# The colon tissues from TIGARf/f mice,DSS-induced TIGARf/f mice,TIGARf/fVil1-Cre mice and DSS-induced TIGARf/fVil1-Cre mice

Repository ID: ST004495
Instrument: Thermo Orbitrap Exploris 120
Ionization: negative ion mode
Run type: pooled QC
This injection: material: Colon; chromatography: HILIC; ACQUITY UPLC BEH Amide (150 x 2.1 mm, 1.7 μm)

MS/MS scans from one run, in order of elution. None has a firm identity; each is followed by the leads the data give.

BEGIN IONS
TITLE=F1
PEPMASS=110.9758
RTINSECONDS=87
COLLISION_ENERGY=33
79.9574 11
80.9652 2 HO3S- (CH2O lost)
95.9346 2
95.9523 2
110.9758 100 CH3O4S- (precursor)
END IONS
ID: [M-H]- of CH4O4S, probably Methyl bisulfate, COS(=O)(=O)O. Class: Organic sulfuric acids and derivatives.
Structure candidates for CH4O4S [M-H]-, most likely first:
- Methyl bisulfate, COS(=O)(=O)O, p=0.81
- other, p=0.19

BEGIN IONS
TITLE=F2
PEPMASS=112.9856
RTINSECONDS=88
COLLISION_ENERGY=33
68.9958 100 CF3- (CO2 lost)
112.9857 29 C2F3O2- (precursor)
END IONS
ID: [M-H]- of C2HF3O2, probably Trifluoroacetic acid, O=C(O)C(F)(F)F. Class: Carboxylic acids and derivatives. A better scan would help confirm this.
Structure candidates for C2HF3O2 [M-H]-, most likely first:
- Trifluoroacetic acid, O=C(O)C(F)(F)F, p=0.77
- other, p=0.23

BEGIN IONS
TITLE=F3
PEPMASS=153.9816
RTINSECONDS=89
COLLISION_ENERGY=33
79.9575 5
80.9652 100 HO3S- (C2H3NO2 lost)
153.9815 40 C2H4NO5S- (precursor)
END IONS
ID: [M-H]- of C2H5NO5S; a weak lead is 2-nitroethanesulfonic acid, O=[N+]([O-])CCS(=O)(=O)O or something close to it. Class: Organic sulfonic acids and derivatives.
Structure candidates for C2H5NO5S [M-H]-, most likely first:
- 2-nitroethanesulfonic acid, O=[N+]([O-])CCS(=O)(=O)O, p=0.47
- other, p=0.53

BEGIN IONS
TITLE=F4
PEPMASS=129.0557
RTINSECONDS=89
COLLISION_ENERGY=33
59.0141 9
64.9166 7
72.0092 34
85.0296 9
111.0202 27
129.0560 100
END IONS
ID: Composition C6H9O3-; not identified further. The spectrum may be mixed.

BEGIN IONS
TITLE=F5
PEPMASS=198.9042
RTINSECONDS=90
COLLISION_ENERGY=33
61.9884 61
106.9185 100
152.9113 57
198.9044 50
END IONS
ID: Likely inorganic or metal-containing ion.

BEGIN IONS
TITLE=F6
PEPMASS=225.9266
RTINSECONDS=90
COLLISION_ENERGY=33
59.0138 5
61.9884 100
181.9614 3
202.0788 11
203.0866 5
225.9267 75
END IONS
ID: Tentative formulas, best first: C3H2BrFN3O3- 1.00. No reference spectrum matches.

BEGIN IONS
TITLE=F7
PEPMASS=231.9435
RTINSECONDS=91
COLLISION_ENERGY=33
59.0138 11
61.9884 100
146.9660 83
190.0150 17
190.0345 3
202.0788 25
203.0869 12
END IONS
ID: Probably not a sample metabolite as such: salt cluster ion, N3O9Na2-.

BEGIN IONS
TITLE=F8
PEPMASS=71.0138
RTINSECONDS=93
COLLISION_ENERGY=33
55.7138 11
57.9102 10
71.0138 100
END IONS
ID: Composition C3H3O2-; not identified further. This ion alone may not settle the call.

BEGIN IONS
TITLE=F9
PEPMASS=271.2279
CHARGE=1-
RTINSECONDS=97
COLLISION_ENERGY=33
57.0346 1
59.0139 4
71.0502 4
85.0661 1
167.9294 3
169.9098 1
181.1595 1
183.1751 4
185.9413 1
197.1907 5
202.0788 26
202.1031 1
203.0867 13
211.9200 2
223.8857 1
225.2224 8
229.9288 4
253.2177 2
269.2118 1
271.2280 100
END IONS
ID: Tentative composition C16H31O3-.

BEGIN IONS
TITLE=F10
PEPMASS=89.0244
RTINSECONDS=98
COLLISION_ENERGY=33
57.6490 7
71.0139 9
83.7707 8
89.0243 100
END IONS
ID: Composition C3H5O3-; not identified further. A better scan would help confirm this.

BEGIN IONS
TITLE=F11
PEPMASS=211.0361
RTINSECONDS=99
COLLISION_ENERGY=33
59.0139 6 C2H3O2- (C6H4N2O3 lost)
61.9884 26
65.0145 6 C3HN2- (C5H6O5 lost)
65.9986 2
68.0143 5 C3H2NO- (C5H5NO4 lost)
79.0302 12 C4H3N2- (C4H4O5 lost)
83.0012 4
96.0092 6 C4H2NO2- (C4H5NO3 lost)
99.0088 4 C4H3O3- (C4H4N2O2 lost)
107.9284 4
109.0663 5
111.0815 4
123.0203 5 C5H3N2O2- (C3H4O3 lost)
124.0042 23
129.0556 2
139.0402 2
151.0151 95
151.0381 2
151.9176 3
154.0637 17
166.9462 6
167.1441 23
184.0256 2
202.0568 2
202.0788 26
203.0863 16
211.0361 100 C8H7N2O5- (precursor)
END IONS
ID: Tentative composition C8H7N2O5-.

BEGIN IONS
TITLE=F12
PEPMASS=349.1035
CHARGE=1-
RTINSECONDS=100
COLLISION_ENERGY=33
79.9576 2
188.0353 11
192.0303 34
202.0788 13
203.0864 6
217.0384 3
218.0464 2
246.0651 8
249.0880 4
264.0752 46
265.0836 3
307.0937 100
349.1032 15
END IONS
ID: Neutral losses: C2H2O to 307.0937. Tentative formulas, best first: C16H17N2O7- 0.51. Top candidate: [M-H]- of C16H18N2O7. Assuming C16H17N2O7-: assigned ions: 307.0937 C14H15N2O6-, 192.0303 C9H6NO4-, 188.0353 C10H6NO3-. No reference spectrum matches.

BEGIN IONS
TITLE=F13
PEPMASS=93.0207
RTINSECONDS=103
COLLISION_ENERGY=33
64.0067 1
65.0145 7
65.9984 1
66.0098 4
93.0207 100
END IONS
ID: Likely formula C3H2N4 ([M-H]-, ion C3HN4-).

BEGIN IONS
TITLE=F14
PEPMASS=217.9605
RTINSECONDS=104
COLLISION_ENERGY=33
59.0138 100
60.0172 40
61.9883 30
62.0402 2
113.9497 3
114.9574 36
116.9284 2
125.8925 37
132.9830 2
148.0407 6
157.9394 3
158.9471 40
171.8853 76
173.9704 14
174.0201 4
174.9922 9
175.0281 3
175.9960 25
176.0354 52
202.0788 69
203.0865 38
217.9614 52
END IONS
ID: No formula scored well. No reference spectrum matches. The spectrum may be mixed.

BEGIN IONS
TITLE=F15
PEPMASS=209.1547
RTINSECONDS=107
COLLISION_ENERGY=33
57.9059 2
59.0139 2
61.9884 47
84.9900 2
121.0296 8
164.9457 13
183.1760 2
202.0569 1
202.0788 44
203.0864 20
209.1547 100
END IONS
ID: Composition C13H21O2-; not identified further. May be an in-source fragment. Much of the strong signal is not assigned to this ion.

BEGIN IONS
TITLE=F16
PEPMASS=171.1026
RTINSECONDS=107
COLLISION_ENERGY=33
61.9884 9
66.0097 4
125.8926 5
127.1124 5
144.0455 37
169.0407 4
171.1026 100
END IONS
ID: Low-mass fragments fit 127.1124 C8H15O-. No formula scored well. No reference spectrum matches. The spectrum may be mixed.

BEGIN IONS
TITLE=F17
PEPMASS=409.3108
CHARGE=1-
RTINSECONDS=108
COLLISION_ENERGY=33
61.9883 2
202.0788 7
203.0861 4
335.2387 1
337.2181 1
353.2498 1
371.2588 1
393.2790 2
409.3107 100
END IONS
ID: Tentative composition C28H41O2-.

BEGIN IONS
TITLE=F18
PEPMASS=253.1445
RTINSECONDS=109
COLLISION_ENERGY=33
171.1024 7 C9H15O3- (C5H6O lost)
202.0788 37
203.0862 17
209.1545 100 C13H21O2- (CO2 lost)
253.1443 28 C14H21O4- (precursor)
END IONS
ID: [M-H]- of C14H22O4; a weak lead is C=C1C(=O)OC(CCCCCCCC)C1C(=O)O or something close to it.
Structure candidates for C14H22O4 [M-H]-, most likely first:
- C=C1C(=O)OC(CCCCCCCC)C1C(=O)O, p=0.29
- other, p=0.71

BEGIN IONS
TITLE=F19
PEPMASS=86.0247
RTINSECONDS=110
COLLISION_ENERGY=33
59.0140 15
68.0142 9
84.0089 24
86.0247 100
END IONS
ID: Likely formula C3H5NO2 ([M-H]-, ion C3H4NO2-).
